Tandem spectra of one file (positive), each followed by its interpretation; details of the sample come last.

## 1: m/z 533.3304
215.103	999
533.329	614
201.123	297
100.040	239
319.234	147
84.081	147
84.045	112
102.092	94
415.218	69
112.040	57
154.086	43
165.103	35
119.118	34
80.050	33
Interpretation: Peaks explained: 319.234 C14H31N4O4+, 215.103 C9H15N2O4+, 201.123 C9H17N2O3+, 100.040 C4H6NO2+. C23H45N6O8+; most likely C23H44N6O8 as [M+H]+. No structure assigned. Class: Fatty Acyls. Confidence 0.98. RT = 272 s.
Chance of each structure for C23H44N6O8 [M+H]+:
  NCCCCCN(O)C(=O)CCC(=O)NCCCCCN(O)C(=O)CCC(=O)NCCCCC[N+](=O)[O-]: 0.30
  NCCCCCN(O)C(=O)CCC(O)=NCCCCCN(O)C(=O)CCC(O)=NCCCCN(O)C=O (in silico): 0.04
  something else: 0.66

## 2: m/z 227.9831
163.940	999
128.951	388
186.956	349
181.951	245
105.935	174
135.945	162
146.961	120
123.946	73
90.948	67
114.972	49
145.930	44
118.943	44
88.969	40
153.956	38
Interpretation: Reads as inorganic or metal-containing ion. Confidence 0.80. RT = 276 s

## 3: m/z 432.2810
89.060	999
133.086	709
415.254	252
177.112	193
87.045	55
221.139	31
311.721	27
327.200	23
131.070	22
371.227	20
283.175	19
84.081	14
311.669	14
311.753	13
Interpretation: Neutral losses: NH3 to 415.254. Fragments: 415.254 C18H39O10+, 133.086 C6H13O3+, 89.060 C4H9O2+. Likely Nonaethylene glycol, OCCOCCOCCOCCOCCOCCOCCOCCOCCO (C18H38O10, [M+NH4]+). Class: Organooxygen compounds. Confidence 0.77. RT = 278 s.
Chance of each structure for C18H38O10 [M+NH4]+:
  Nonaethylene glycol, OCCOCCOCCOCCOCCOCCOCCOCCOCCO: 0.77
  something else: 0.23

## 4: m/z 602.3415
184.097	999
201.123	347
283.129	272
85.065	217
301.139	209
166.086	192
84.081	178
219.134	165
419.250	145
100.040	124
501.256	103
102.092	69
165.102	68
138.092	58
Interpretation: Fragment formulas: 301.139 C13H21N2O6+, 283.129 C13H19N2O5+, 201.123 C9H17N2O3+, 184.097 C9H14NO3+, 166.086 C9H12NO2+, 85.065 C5H9O+. Tentatively O=C1CCC(=O)N(O)CCCCCNC(=O)CCC(=O)N(O)CCCCCOC(=O)CCC(=O)N(O)CCCCCN1 or a related isomer (C27H47N5O10, [M+H]+). Confidence 0.51. RT = 299 s.
Chance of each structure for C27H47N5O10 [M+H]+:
  O=C1CCC(=O)N(O)CCCCCNC(=O)CCC(=O)N(O)CCCCCOC(=O)CCC(=O)N(O)CCCCCN1: 0.28
  something else: 0.72

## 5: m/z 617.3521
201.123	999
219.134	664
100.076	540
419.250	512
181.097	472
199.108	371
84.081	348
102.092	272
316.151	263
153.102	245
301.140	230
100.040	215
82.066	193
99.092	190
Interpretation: Assigned ions: 219.134 C9H19N2O4+, 201.123 C9H17N2O3+. Tentatively O=C1CCC(=O)N(O)CCCCCNC(=O)CCC(=O)N(O)CCCCCN(O)C(=O)CCC(=O)N(O)CCCCCN1 or a related isomer (C27H48N6O10, [M+H]+). Confidence 0.52. RT = 301 s

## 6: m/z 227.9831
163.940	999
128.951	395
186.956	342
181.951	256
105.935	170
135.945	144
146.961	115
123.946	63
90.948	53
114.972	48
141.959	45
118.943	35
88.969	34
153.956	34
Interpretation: Reads as inorganic or metal-containing ion. Confidence 0.80. RT = 303 s

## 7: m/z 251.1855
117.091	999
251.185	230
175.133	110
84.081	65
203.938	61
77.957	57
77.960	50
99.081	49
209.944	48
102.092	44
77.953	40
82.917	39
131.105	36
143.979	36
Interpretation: Tentative formulas, best first: C12H27O5+ (score 0.57, explains 42%). The first would be C12H26O5 as [M+H]+. If C12H27O5+: main product ions: 175.133 C9H19O3+, 117.091 C6H13O2+, 99.081 C6H11O+. RT = 307 s

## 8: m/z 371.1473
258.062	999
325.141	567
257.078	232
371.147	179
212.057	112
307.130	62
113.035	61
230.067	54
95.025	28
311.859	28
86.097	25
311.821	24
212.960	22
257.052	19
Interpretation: Low-mass fragments fit 113.035 C4H5N2O2+. Tentative formulas, best first: C17H19N6O4+ (score 0.19, explains 78%). RT = 324 s

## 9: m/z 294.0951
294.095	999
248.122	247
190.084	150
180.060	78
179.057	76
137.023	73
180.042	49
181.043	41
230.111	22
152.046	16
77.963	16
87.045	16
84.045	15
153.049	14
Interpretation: The ion is C12H17NNaO6+. This ion alone may not settle the call. RT = 329 s

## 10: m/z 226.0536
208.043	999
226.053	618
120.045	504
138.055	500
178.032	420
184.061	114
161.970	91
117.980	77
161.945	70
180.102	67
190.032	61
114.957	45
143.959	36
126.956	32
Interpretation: Neutral losses: H2O to 208.043. C10H12NO3S+; most likely C10H11NO3S as [M+H]+. No structure assigned. This scan alone may not settle the call. Confidence 0.89. RT = 342 s.
Chance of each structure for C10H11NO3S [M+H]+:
  OCC1N=C(c2ccccc2O)SC1O (in silico): 0.05
  Oc1ccccc1C1=NC(C(O)O)CS1 (in silico): 0.04
  OCC1(O)CSC(c2ccccc2O)=N1 (in silico): 0.03
  something else: 0.88

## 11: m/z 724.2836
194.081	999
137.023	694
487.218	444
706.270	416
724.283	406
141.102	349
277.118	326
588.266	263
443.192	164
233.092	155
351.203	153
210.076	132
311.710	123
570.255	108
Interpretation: Peaks explained: 706.270 C35H40N5O11+, 588.266 C28H38N5O9+, 277.118 C14H17N2O4+, 194.081 C10H12NO3+, 141.102 C7H13N2O+, 137.023 C7H5O3+. Tentative composition C35H42N5O12+. Confidence 0.59. RT = 347 s

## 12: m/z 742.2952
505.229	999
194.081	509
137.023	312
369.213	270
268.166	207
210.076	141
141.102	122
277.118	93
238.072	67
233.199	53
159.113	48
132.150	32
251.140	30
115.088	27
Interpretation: Main product ions: 277.118 C14H17N2O4+, 268.166 C13H22N3O3+, 210.076 C10H12NO4+, 194.081 C10H12NO3+, 141.102 C7H13N2O+, 137.023 C7H5O3+. [M+H]+ of C35H43N5O13; best candidate, uncertain: CC(O)C(NC(=O)c1cccc(O)c1O)C(=O)NCCCN(CCCNC(=O)c1cccc(O)c1O)C(=O)C(NC(=O)c1cccc(O)c1O)C(C)O. Confidence 0.54. RT = 361 s.
Chance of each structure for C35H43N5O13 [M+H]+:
  CC(O)C(NC(=O)c1cccc(O)c1O)C(=O)NCCCN(CCCNC(=O)c1cccc(O)c1O)C(=O)C(NC(=O)c1cccc(O)c1O)C(C)O: 0.54
  something else: 0.46

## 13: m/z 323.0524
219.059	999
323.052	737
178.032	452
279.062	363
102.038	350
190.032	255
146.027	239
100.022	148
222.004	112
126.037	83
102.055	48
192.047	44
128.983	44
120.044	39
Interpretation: Neutral losses: CO2 to 279.062. Peaks explained: 219.059 C11H11N2OS+, 178.032 C9H8NOS+. Likely CN1C(C(=O)O)CSC1c1csc(-c2ccccc2O)n1 (C14H14N2O3S2, [M+H]+). Class: Carboxylic acids and derivatives. Confidence 0.72. RT = 376 s.
Chance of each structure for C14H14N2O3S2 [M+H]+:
  CN1C(C(=O)O)CSC1c1csc(-c2ccccc2O)n1: 0.72
  something else: 0.28

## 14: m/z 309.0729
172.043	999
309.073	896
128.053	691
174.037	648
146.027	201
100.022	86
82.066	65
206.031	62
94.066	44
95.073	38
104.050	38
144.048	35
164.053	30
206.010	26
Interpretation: Fragment formulas: 174.037 C10H8NS+, 172.043 C7H10NO2S+, 146.027 C5H8NO2S+, 128.053 C6H10NS+, 100.022 C4H6NS+, 82.066 C5H8N+. [M+H]+ of C14H16N2O2S2; best candidate, uncertain: CN1C(C(=O)O)CSC1C1CSC(c2ccccc2)=N1. Class: Carboxylic acids and derivatives. Confidence 0.60. RT = 377 s.
Chance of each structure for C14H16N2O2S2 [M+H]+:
  CN1C(C(=O)O)CSC1C1CSC(c2ccccc2)=N1: 0.60
  something else: 0.40

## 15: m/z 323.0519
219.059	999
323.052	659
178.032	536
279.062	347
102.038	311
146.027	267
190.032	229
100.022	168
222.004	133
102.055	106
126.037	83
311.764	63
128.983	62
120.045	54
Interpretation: Neutral losses: CO2 to 279.062. Assigned ions: 219.059 C11H11N2OS+, 178.032 C9H8NOS+. Likely CN1C(C(=O)O)CSC1c1csc(-c2ccccc2O)n1 (C14H14N2O3S2, [M+H]+). Class: Carboxylic acids and derivatives. Confidence 0.72. RT = 398 s.
Chance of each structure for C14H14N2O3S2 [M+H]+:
  CN1C(C(=O)O)CSC1c1csc(-c2ccccc2O)n1: 0.72
  something else: 0.28

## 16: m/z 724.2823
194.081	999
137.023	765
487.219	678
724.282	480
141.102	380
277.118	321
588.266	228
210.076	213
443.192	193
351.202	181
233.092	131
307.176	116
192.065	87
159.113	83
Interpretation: Assigned ions: 194.081 C10H12NO3+, 137.023 C7H5O3+. Tentative composition C35H42N5O12+. Confidence 0.59. RT = 407 s

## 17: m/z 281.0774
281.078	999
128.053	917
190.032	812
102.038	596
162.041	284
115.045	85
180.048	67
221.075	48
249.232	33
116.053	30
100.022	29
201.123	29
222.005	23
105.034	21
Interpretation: Main product ions: 190.032 C10H8NOS+, 128.053 C6H10NS+. [M+H]+ of C13H16N2OS2; best candidate, uncertain: CN1CCSC1C1CSC(c2ccccc2O)=N1. Confidence 0.67. RT = 408 s.
Chance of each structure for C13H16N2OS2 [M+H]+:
  CN1CCSC1C1CSC(c2ccccc2O)=N1: 0.67
  something else: 0.33

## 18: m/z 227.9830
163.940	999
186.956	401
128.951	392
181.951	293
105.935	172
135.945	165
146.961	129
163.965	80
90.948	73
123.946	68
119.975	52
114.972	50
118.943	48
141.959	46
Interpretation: Reads as inorganic or metal-containing ion. Confidence 0.80. RT = 413 s

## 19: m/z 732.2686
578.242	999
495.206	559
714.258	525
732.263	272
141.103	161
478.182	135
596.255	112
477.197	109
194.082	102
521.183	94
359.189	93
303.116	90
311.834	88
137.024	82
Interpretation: Neutral losses: H2O to 714.258. Low-mass fragments fit 141.103 C7H13N2O+. RT = 414 s

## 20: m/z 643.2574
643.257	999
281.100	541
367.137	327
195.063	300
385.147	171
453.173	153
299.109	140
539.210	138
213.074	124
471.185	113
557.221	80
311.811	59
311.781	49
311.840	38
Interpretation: Likely CC(O)CC(=O)OC(C)CC(=O)OC(C)CC(=O)OC(C)CC(=O)OC(C)CC(=O)OC(C)CC(=O)OC(C)CC(=O)O (C28H44O15, [M+Na]+). Class: Carboxylic acids and derivatives. Confidence 0.79. RT = 438 s.
Chance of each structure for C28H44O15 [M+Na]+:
  CC(O)CC(=O)OC(C)CC(=O)OC(C)CC(=O)OC(C)CC(=O)OC(C)CC(=O)OC(C)CC(=O)OC(C)CC(=O)O: 0.79
  something else: 0.21

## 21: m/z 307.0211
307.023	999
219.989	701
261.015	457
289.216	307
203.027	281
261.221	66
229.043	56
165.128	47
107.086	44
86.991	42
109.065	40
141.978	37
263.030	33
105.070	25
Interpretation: Neutral losses: CH2O2 to 261.015. Low-mass fragments fit 109.065 C7H9O+. RT = 438 s

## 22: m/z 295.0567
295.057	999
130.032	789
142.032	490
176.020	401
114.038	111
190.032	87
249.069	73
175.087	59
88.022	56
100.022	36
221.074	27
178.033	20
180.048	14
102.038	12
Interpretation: Main product ions: 142.032 C6H8NOS+, 130.032 C5H8NOS+. C13H15N2O2S2+; most likely C13H14N2O2S2 as [M+H]+. No structure assigned. Confidence 0.89. RT = 438 s.
Chance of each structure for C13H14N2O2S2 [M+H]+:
  CN1C(=O)CSC1C1CSC(c2ccccc2O)=N1 (in silico): 0.19
  something else: 0.81

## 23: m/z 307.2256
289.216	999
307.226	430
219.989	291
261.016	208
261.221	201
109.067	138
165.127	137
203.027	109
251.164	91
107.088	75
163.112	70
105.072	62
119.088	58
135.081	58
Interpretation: Neutral losses: H2O to 289.216, CH2O2 to 261.221. Tentative formulas, best first: C19H31O3+ (score 0.83, explains 49%). If C19H31O3+: peaks explained: 289.216 C19H29O2+, 261.221 C18H29O+, 165.127 C11H17O+. RT = 442 s

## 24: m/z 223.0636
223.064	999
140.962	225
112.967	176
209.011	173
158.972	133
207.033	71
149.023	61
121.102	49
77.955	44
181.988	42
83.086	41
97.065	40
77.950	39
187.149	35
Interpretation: Low-mass fragments fit 97.065 C6H9O+, 83.086 C6H11+. RT = 463 s

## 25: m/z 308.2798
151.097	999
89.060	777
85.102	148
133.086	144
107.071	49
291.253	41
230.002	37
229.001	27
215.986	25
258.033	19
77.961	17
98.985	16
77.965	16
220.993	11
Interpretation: Assigned ions: 291.253 C16H35O4+, 151.097 C6H15O4+, 107.071 C4H11O3+, 85.102 C6H13+. Tentatively 2-[2-(2-decoxyethoxy)ethoxy]ethanol, CCCCCCCCCCOCCOCCOCCO or a related isomer (C16H34O4, [M+NH4]+). Class: Organooxygen compounds. Confidence 0.56. RT = 476 s.
Chance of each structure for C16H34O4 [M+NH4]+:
  2-[2-(2-decoxyethoxy)ethoxy]ethanol, CCCCCCCCCCOCCOCCOCCO: 0.56
  2-[2-[2-(8-methylnonoxy)ethoxy]ethoxy]ethanol, CC(C)CCCCCCCOCCOCCOCCO: 0.11
  something else: 0.33

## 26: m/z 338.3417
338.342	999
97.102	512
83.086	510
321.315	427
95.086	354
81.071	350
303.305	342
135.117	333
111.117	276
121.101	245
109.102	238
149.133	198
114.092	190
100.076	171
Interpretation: Neutral losses: NH3 to 321.315, H2O + NH3 to 303.305. Fragment formulas: 97.102 C7H13+, 83.086 C6H11+. C22H44NO+; most likely C22H43NO as [M+H]+. No structure assigned. Class: Fatty Acyls. Confidence 0.98. RT = 483 s

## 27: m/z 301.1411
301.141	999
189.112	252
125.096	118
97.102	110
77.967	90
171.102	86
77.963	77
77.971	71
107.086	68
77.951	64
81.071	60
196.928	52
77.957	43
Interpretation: Tentative composition C16H22NaO4+. Confidence 0.56. RT = 488 s.
Chance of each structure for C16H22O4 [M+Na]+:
  3-(2-adamantylidene)-4-ethoxy-4-oxobutanoic acid, CCOC(=O)C(CC(=O)O)=C1C2CC3CC(C2)CC1C3: 0.08
  ethyl 4-(1-adamantyl)-2,4-dioxobutanoate, CCOC(=O)C(=O)CC(=O)C12CC3CC(CC(C3)C1)C2: 0.04
  something else: 0.88

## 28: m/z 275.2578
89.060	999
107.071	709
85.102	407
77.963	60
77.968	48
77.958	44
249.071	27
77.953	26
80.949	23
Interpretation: Main product ions: 107.071 C4H11O3+, 85.102 C6H13+. Likely 2-(2-dodecoxyethoxy)ethanol, CCCCCCCCCCCCOCCOCCO or a close isomer (C16H34O3, [M+H]+). Class: Organooxygen compounds. Confidence 0.75. RT = 501 s.
Chance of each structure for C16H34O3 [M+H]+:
  2-(2-dodecoxyethoxy)ethanol, CCCCCCCCCCCCOCCOCCO: 0.75
  something else: 0.25

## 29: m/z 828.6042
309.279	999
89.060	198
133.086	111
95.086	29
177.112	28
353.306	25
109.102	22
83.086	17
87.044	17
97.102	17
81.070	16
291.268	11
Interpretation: Fragments: 309.279 C20H37O2+, 133.086 C6H13O3+, 89.060 C4H9O2+. Tentatively CCCCCCCCC=CCCCCCCCC(=O)OCCOCCOCCOCCOCCOCCOCCOCCOCCOCCOCCOCCO or a related isomer (C42H82O14, [M+NH4]+). Confidence 0.68. RT = 530 s.
Chance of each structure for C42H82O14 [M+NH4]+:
  CCCCCCCCC=CCCCCCCCC(=O)OCCOCCOCCOCCOCCOCCOCCOCCOCCOCCOCCOCCO: 0.68
  something else: 0.32

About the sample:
MS platform: Q Exactive
Run type: standard
Material: siderophore standard mixture
Ph: 2
Dose: 1 uM iron
Study: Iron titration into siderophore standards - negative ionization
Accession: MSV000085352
